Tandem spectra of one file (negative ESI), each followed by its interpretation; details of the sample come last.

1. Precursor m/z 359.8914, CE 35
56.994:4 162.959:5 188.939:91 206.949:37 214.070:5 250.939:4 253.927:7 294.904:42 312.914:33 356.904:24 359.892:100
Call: Reads as inorganic or metal-containing ion. (p = 0.80). RT = 1483 s

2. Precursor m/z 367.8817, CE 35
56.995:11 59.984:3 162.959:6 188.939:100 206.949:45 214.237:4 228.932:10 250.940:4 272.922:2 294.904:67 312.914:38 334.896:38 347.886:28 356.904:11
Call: Reads as inorganic or metal-containing ion. (p = 0.80). RT = 1441 s

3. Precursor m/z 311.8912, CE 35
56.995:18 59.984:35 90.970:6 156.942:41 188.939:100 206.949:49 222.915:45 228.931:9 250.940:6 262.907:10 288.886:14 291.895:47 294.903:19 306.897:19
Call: Reads as inorganic or metal-containing ion. (p = 0.65). RT = 1444 s

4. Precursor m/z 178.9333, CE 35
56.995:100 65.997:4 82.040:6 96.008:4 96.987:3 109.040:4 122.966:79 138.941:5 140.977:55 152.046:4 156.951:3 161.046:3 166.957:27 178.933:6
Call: Reads as inorganic or metal-containing ion. (p = 0.80). RT = 1499 s

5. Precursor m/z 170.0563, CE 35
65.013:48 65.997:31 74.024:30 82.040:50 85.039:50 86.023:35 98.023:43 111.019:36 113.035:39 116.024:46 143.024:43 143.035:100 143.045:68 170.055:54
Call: Best ion formula, uncertain: C6H8N3O3-. Another ion of the same compound would help confirm this. (p = 0.56). RT = 1493 s.
Peak assignments: 170.055 C6H8N3O3- (precursor); 143.045 C5H7N2O3- loss of HCN; 113.035 C4H5N2O2- loss of C2H3NO; 111.019 C4H3N2O2- loss of C2H5NO; 98.023 C4H4NO2- loss of C2H4N2O; 86.023 C3H4NO2- loss of C3H4N2O; 85.039 C3H5N2O- loss of C3H3NO2; 82.040 C3H4N3- loss of C3H4O3; 74.024 C2H4NO2- loss of C4H4N2O; 65.997 C3NO-; 65.013 C3HN2-

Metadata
Mass spectrometer: Q Exactive
Sample metadata: material: marine particulate matter on filter; method: HILIC negative mode DDA; setting: Puget Sound seawater, 8 m depth, summer; treatment: 13C7,15N-labelled homarine; time: 12 hours; latitude and longitude as deposited: 48.15 N, 123.01 W; dose: 90 nM
Study: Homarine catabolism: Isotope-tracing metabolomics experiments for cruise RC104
